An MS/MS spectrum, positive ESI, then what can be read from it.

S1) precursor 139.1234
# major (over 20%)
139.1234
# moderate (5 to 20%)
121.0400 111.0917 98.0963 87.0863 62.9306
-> Ion formula probably C8H15N2+. The spectrum may be mixed. RT 1540 s. Energy setting: 40.

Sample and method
Instrument: Thermo Q Exactive HF-X Orbitrap
Preparation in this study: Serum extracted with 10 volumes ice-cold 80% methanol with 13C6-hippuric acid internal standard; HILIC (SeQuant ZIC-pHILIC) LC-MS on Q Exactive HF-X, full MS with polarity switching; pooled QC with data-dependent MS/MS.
Run type: pooled QC
Method: positive ion data-dependent MS/MS
Sample: material: Blood (serum); chromatography: HILIC; SeQuant ZIC- pHILIC (150 x 2.1mm,5um)
Data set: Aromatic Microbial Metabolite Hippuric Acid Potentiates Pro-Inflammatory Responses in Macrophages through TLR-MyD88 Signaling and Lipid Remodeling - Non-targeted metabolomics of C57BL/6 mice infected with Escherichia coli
